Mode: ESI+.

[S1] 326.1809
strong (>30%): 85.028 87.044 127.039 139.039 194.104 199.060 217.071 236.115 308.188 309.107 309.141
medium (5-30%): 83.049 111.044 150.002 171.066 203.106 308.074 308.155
Tentative composition C13H28NO8+. The call may need more than this one scan. RT = 1.8 min

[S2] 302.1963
strong (>30%): 102.091 [C5H12NO+] 302.197 [precursor]
medium (5-30%): 81.070 [C6H9+] 86.097 [C5H12N+] 123.117 [C9H15+ loss of C6H13NO5] 284.124
weak (<5%): 84.081 [C5H10N+] 185.165
[M+H]+ of C15H27NO5; best candidate, uncertain: CC1(C)CC(OC(=O)CCC(=O)O)CC(C)(C)N1CCO. (p = 0.63). RT = 1.8 min.
Ranked candidates for C15H27NO5 [M+H]+: CC1(C)CC(OC(=O)CCC(=O)O)CC(C)(C)N1CCO: 0.63; CC1(C)CC(O)CC(C)(C)N1CCOC(=O)CCC(=O)O: 0.05; CCON1C(C)(C)CC(OC(=O)CCC(=O)O)CC1(C)C: 0.04; CC(O)N1C(C)(C)CC(OC(=O)CCC(=O)O)CC1(C)C: 0.03; none of these: 0.25

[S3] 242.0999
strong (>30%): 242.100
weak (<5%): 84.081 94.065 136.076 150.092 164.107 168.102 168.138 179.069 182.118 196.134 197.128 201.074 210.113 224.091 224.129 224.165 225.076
Ion formula C9H17NNaO5+; adduct and structure open. Another ion of the same compound would help confirm this. RT = 1.8 min

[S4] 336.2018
strong (>30%): 162.113 [C7H16NO3+ loss of C8H14O4] 336.201 [precursor]
medium (5-30%): 144.102 [C7H14NO2+ loss of C8H16O5] 304.175 [C14H26NO6+ loss of CH4O]
C15H30NO7+; most likely C15H29NO7 as [M+H]+. No structure assigned. (p = 0.73). RT = 1.8 min

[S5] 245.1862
strong (>30%): 114.091 [C6H12NO+ from *C(=O)CCCCCN] 228.160 [C12H22NO3+ loss of NH3] 245.186 [precursor]
medium (5-30%): 96.081 [C6H10N+ loss of C6H15NO3] 132.102 [C6H14NO2+ from *NCCCCCC(=O)O] 227.176 [C12H23N2O2+ loss of H2O]
weak (<5%): 79.055 97.065 111.044 115.075 126.055 170.081
[M+H]+ of C12H24N2O3, probably N-(6-aminohexanoyl)-6-aminohexanoic acid, NCCCCCC(=O)NCCCCCC(=O)O. (p = 0.74). RT = 1.9 min.
Ranked candidates for C12H24N2O3 [M+H]+: N-(6-aminohexanoyl)-6-aminohexanoic acid, NCCCCCC(=O)NCCCCCC(=O)O: 0.74; none of these: 0.26

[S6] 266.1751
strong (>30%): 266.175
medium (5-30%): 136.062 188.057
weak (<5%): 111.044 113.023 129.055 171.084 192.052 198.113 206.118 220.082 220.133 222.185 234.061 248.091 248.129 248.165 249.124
Tentative composition C15H24NO3+. The call may need more than this one scan. RT = 2.0 min

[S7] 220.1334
strong (>30%): 220.133 [precursor]
medium (5-30%): 83.049 [C5H7O+ loss of C8H11NO] 84.045 [C4H6NO+ loss of C9H12O] 111.044 [C6H7O2+ loss of C7H11N] 126.055 [C6H8NO2+ loss of C7H10] 128.071 [C6H10NO2+ loss of C7H8] 170.081
weak (<5%): 82.065 [C5H8N+ loss of C8H10O2] 86.060 [C4H8NO+ loss of C9H10O] 98.060 [C5H8NO+ loss of C8H10O] 110.060 [C6H8NO+ loss of C7H10O] 113.060 [C6H9O2+ loss of C7H9N] 152.071 [C8H10NO2+ loss of C5H8] 174.091 [C11H12NO+ loss of C2H6O] 188.092 202.086 203.092
C13H18NO2+; most likely C13H17NO2 as [M+H]+. No structure assigned. (p = 0.78). RT = 2.0 min

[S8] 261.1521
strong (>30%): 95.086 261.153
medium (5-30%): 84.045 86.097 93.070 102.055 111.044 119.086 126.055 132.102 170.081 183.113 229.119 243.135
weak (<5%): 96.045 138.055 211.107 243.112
Small ions: 132.102 C6H14NO2+, 95.086 C7H11+. RT = 2.1 min

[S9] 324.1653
strong (>30%): 83.049 [C5H7O+] 98.060 113.060 [C6H9O2+] 122.060 127.039 [C6H7O3+ loss of C7H19NO5] 163.061 [C6H11O5+ loss of C7H15NO3] 164.071 [C9H10NO2+ loss of C4H16O6] 279.136 306.096 306.142 306.174 307.126
medium (5-30%): 85.029 [C4H5O2+] 99.044 [C5H7O2+] 126.056 183.064 227.139 262.107
Tentative composition C13H26NO8+. The call may need more than this one scan. (p = 0.67). RT = 2.7 min

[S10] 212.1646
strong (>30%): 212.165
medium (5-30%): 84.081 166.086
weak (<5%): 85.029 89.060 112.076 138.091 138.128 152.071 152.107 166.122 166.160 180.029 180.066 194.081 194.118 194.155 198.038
C12H22NO2+; most likely C12H21NO2 as [M+H]+. No structure assigned. RT = 2.8 min

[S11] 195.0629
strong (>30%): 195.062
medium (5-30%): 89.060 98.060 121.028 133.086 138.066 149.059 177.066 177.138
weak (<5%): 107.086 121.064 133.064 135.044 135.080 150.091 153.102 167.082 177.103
C8H12NaO4+; most likely C8H12O4 as [M+Na]+. No structure assigned. RT = 2.8 min

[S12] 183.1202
strong (>30%): 87.026 [C4H7S+ loss of C7H12] 113.964 127.058 [C7H11S+ loss of C4H8] 183.121 [precursor]
medium (5-30%): 81.070 [C6H9+ loss of C5H10S] 93.070 [C7H9+ loss of C4H10S] 95.086 [C7H11+ loss of C4H8S] 101.042 [C5H9S+ loss of C6H10] 123.081 131.974 141.959
weak (<5%): 95.050 99.044 113.042 [C6H9S+ loss of C5H10] 123.044 137.096 159.969 165.091
Tentative composition C11H19S+. (p = 0.76). RT = 2.9 min

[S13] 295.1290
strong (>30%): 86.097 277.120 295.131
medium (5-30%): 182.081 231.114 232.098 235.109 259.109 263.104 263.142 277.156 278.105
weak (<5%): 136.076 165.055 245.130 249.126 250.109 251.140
Mass differences fit CH4O to 263.104, 2 H2O to 259.109. Small ions: 136.076 C8H10NO+, 86.097 C5H12N+. RT = 2.9 min

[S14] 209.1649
strong (>30%): 96.081 [C6H10N+ loss of C6H11NO] 113.107 [C6H13N2+ loss of C6H8O] 123.081 [C8H11O+ loss of C4H10N2] 209.165 [precursor]
medium (5-30%): 81.070 [C6H9+ loss of C6H12N2O] 89.060 100.076 [C5H10NO+ loss of C7H11N] 119.086 [C9H11+ loss of C3H10N2O] 120.044 146.976 147.081 149.060 149.096 [C10H13O+ loss of C2H8N2] 163.038 163.123 [C10H15N2+ loss of C2H6O] 167.082 191.082 191.118
Tentative composition C12H21N2O+. (p = 0.75). RT = 2.9 min

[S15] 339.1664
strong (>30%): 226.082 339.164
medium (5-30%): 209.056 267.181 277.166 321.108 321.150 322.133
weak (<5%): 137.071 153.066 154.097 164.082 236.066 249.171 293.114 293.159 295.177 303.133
Candidate ion formulas, none certain: C15H23N4O5+ (71% of fragment height). Top candidate: [M+H]+ of C15H22N4O5. Assuming C15H23N4O5+: peaks explained: 295.177 C14H23N4O3+, 293.114 C14H17N2O5+, 277.166 C14H21N4O2+, 267.181 C13H23N4O2+, 249.171 C13H21N4O+, 236.066 C10H10N3O4+, 226.082 C9H12N3O4+, 209.056 C9H9N2O4+, 164.082 C8H10N3O+, 154.097 C7H12N3O+, 153.066 C7H9N2O2+, 137.071 C7H9N2O+. RT = 2.9 min

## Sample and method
Mass spectrometer: Q Exactive
Preparation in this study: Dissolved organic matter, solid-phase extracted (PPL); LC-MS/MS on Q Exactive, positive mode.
Method: Q Exactive, positive mode, MS2
Material: dissolved organic matter
Study: DOM Interlab-LCMS Lab1
